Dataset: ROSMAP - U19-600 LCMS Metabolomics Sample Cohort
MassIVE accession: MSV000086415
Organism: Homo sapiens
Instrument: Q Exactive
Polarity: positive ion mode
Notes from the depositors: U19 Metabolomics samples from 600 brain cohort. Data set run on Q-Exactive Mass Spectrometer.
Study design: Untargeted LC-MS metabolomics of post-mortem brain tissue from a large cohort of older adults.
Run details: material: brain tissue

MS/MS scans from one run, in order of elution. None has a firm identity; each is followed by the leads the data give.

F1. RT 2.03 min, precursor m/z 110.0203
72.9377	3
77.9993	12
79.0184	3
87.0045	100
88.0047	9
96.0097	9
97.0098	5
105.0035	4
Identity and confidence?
Reads as magnesium adduct ion (MgC2H4N3O+). This scan alone may not settle the call. Confidence 0.89.

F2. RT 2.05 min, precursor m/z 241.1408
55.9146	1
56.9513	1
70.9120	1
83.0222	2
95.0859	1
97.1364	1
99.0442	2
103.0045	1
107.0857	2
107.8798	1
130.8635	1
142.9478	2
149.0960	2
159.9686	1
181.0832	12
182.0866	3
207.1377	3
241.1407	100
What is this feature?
No confident formula. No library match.

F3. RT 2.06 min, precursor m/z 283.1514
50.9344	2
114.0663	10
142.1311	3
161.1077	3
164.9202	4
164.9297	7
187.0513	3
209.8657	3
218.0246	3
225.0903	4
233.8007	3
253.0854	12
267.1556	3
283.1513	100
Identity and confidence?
Tentative composition C13H24NaO5+. This scan alone may not settle the call.

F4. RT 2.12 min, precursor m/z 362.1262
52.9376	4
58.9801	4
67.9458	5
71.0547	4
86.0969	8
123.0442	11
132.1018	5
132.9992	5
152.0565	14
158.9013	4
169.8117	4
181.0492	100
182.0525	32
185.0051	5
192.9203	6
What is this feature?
Fragments with one fitting formula: 132.1018 C6H14NO2+, 123.0442 C7H7O2+, 86.0969 C5H12N+. No confident formula. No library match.

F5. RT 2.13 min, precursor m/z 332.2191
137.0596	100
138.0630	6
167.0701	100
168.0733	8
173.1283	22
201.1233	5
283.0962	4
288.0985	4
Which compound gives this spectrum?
C15H30N3O5+; most likely C15H29N3O5 as [M+H]+. No structure assigned. Confidence 0.86.
Chance of each structure for C15H29N3O5 [M+H]+: Thr-Val-Leu, CC(C)CC(NC(=O)C(NC(=O)C(N)C(C)O)C(C)C)C(=O)O (0.16); Thr-Val-Ile, CCC(C)C(NC(=O)C(NC(=O)C(N)C(C)O)C(C)C)C(=O)O (0.09); other (0.75)
Annotated peaks: 201.1233 C9H17N2O3+; 173.1283 C8H17N2O2+; 167.0701 C9H11O3+; 137.0596 C8H9O2+

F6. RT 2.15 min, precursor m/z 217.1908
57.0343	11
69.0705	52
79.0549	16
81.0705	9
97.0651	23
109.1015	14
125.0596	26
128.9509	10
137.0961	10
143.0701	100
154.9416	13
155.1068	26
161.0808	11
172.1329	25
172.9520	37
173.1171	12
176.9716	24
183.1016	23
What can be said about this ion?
Tentative composition C11H25N2O2+. Another ion of the same compound would help confirm this. Much of the strong signal is not assigned to this ion.

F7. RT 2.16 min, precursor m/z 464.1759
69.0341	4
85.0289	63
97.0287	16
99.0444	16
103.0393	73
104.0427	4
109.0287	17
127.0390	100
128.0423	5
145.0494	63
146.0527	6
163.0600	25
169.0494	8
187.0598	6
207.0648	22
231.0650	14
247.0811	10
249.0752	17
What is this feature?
Tentatively COc1cc(OC2OC(COC(=O)CC(C)(O)CC(=O)O)C(O)C(O)C2O)ccc1O or a related isomer (C19H26O12, [M+NH4]+). Confidence 0.51.
Chance of each structure for C19H26O12 [M+NH4]+: COc1cc(OC2OC(COC(=O)CC(C)(O)CC(=O)O)C(O)C(O)C2O)ccc1O (0.28); other (0.72)
Annotated peaks: 249.0752 C13H13O5+; 247.0811 C10H15O7+; 231.0650 C13H11O4+; 207.0648 C11H11O4+; 187.0598 C8H11O5+; 169.0494 C8H9O4+; 163.0600 C6H11O5+; 145.0494 C6H9O4+; 127.0390 C6H7O3+; 109.0287 C6H5O2+; 103.0393 C4H7O3+; 99.0444 C5H7O2+; 97.0287 C5H5O2+; 85.0289 C4H5O2+; 69.0341 C4H5O+

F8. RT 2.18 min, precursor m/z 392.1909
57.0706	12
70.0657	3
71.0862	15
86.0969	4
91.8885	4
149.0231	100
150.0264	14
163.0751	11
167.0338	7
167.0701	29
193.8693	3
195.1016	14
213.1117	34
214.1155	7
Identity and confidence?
Tentatively Dihydrosyringin, COc1cc(CCCO)cc(OC)c1OC1OC(CO)C(O)C(O)C1O or a related isomer (C17H26O9, [M+NH4]+). Confidence 0.52.
Chance of each structure for C17H26O9 [M+NH4]+: Dihydrosyringin, COc1cc(CCCO)cc(OC)c1OC1OC(CO)C(O)C(O)C1O (0.34); other (0.66)
Annotated peaks: 213.1117 C11H17O4+; 195.1016 C11H15O3+; 167.0701 C9H11O3+; 167.0338 C8H7O4+; 163.0751 C10H11O2+; 149.0231 C8H5O3+; 71.0862 C5H11+; 57.0706 C4H9+

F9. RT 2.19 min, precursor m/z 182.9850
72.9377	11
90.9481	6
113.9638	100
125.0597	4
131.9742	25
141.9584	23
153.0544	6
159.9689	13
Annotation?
Likely inorganic or metal-containing ion. Confidence 0.80.

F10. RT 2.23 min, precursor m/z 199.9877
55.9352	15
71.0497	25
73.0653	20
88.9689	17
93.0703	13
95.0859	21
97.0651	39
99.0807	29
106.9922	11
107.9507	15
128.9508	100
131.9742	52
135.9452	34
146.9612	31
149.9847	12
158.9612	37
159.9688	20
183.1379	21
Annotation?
Likely inorganic or metal-containing ion. Confidence 0.80.

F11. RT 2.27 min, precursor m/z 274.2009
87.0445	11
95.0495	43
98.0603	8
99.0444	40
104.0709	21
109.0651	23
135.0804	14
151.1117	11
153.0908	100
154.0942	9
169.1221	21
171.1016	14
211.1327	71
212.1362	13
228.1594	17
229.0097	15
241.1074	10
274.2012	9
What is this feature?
Tentative composition C14H28NO4+. Confidence 0.72.
Annotated peaks: 274.2012 C14H28NO4+ (precursor); 228.1594 C12H22NO3+; 211.1327 C12H19O3+; 171.1016 C9H15O3+; 169.1221 C10H17O2+; 135.0804 C9H11O+; 109.0651 C7H9O+; 99.0444 C5H7O2+; 95.0495 C6H7O+; 87.0445 C4H7O2+

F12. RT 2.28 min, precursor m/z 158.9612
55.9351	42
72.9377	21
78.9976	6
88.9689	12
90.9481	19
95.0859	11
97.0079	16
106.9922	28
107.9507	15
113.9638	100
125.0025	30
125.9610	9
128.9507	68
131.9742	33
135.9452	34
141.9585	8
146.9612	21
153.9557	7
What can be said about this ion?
Likely inorganic or metal-containing ion. Confidence 0.80.

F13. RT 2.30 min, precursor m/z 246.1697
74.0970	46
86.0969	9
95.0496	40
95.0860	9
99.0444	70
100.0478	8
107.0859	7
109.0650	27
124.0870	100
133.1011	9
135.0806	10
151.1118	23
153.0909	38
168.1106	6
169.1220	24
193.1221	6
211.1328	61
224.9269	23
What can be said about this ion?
Tentative composition C12H24NO4+. Confidence 0.86.
Annotated peaks: 211.1328 C12H19O3+; 193.1221 C12H17O2+; 169.1220 C10H17O2+; 153.0909 C9H13O2+; 151.1118 C10H15O+; 135.0806 C9H11O+; 133.1011 C10H13+; 109.0650 C7H9O+; 107.0859 C8H11+; 99.0444 C5H7O2+; 95.0860 C7H11+; 95.0496 C6H7O+; 86.0969 C5H12N+; 74.0970 C4H12N+

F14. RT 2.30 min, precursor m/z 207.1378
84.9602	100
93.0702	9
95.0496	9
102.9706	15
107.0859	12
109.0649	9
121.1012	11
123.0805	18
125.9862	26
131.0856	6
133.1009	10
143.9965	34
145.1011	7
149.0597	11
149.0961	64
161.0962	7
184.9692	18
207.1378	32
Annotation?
Ion formula C13H19O2+; adduct and structure open. Much of the strong signal is not assigned to this ion.

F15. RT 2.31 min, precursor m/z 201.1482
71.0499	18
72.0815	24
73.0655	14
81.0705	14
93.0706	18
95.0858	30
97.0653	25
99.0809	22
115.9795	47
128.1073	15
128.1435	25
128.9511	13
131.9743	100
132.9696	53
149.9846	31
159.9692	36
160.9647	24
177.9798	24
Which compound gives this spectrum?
C11H21O3+; most likely C11H20O3 as [M+H]+. No structure assigned. Much of the strong signal is not assigned to this ion.

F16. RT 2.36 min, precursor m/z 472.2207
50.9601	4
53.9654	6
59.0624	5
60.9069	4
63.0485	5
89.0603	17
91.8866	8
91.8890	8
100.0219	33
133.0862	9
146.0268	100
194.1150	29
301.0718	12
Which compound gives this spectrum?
Fragments with one fitting formula: 133.0862 C6H13O3+, 89.0603 C4H9O2+. Often a marker: 89.0603 (polyethylene glycol unit); isomers are possible. Ranked ion formulas (unconfirmed): C19H38NO10S+ (59% of fragment height). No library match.

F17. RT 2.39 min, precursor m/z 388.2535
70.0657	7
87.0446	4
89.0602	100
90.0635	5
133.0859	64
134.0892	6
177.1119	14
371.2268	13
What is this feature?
Likely Octaethylene glycol, OCCOCCOCCOCCOCCOCCOCCOCCO (C16H34O9, [M+NH4]+). Likely class: Organooxygen compounds. Confidence 0.89.
Chance of each structure for C16H34O9 [M+NH4]+: Octaethylene glycol, OCCOCCOCCOCCOCCOCCOCCOCCO (0.89); other (0.11)
Annotated peaks: 177.1119 C8H17O4+ (piece *CCOCCOCCOCCO); 133.0859 C6H13O3+ (piece *CCOCCOCCO); 89.0602 C4H9O2+ (piece *CCOCCO); 87.0446 C4H7O2+

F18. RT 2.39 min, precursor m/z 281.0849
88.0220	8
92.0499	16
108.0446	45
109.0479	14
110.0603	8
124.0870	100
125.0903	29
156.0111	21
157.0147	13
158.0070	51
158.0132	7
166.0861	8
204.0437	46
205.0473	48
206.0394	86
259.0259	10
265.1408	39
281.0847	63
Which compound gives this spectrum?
Fragments with one fitting formula: 124.0870 C6H10N3+. No confident formula. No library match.

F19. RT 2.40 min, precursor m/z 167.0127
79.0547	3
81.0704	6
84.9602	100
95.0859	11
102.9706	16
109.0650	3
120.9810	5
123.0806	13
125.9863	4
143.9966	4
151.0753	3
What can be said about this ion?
Reads as calcium adduct ion (CaC5H7N2O2+). This scan alone may not settle the call. Confidence 0.87.

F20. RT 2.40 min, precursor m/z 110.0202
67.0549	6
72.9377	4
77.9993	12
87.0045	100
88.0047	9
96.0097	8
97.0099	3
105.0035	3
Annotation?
Reads as magnesium adduct ion (MgC2H4N3O+). This scan alone may not settle the call. Confidence 0.89.

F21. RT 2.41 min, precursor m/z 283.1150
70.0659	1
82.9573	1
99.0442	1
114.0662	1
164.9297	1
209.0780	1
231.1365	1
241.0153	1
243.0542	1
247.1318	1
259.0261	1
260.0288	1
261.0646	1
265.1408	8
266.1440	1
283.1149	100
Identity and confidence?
Ion formula C12H20NaO6+; adduct and structure open. Another ion of the same compound would help confirm this.

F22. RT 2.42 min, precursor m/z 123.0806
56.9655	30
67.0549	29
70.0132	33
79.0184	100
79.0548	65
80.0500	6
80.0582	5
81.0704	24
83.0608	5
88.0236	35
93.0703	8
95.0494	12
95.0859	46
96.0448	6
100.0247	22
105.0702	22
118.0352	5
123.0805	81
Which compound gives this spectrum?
C8H11O+; most likely C8H10O as [M+H]+. No structure assigned. Confidence 0.86.
Annotated peaks: 123.0805 C8H11O+ (precursor); 105.0702 C8H9+; 95.0859 C7H11+; 95.0494 C6H7O+; 93.0703 C7H9+; 81.0704 C6H9+; 79.0548 C6H7+; 79.0184 C5H3O+; 67.0549 C5H7+

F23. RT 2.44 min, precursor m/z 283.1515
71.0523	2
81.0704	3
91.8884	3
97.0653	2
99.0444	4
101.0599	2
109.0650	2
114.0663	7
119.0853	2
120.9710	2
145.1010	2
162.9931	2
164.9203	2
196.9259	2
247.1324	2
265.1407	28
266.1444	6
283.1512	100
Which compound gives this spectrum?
Losses from the precursor: H2O to 265.1407. Fragments with one fitting formula: 145.1010 C11H13+, 119.0853 C9H11+, 114.0663 C4H8N3O+, 101.0599 C5H9O2+, 99.0444 C5H7O2+, 97.0653 C6H9O+, 81.0704 C6H9+. Ranked ion formulas (unconfirmed): C11H19N6O3+ (56% of fragment height). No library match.

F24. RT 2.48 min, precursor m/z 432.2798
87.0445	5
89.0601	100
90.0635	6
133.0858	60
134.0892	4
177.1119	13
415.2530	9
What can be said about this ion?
Likely Nonaethylene glycol, OCCOCCOCCOCCOCCOCCOCCOCCOCCO (C18H38O10, [M+NH4]+). Likely class: Organooxygen compounds. Confidence 0.88.
Chance of each structure for C18H38O10 [M+NH4]+: Nonaethylene glycol, OCCOCCOCCOCCOCCOCCOCCOCCOCCO (0.88); other (0.12)
Annotated peaks: 177.1119 C8H17O4+ (piece *CCOCCOCCOCCO); 133.0858 C6H13O3+ (piece *CCOCCOCCO); 89.0601 C4H9O2+ (piece *CCOCCO); 87.0445 C4H7O2+

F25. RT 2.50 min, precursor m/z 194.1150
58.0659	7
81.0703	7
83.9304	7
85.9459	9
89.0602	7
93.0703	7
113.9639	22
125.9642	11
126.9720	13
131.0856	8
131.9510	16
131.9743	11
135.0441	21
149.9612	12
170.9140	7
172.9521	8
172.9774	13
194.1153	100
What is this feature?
Likely inorganic or metal-containing ion. This scan alone may not settle the call. Confidence 0.78.
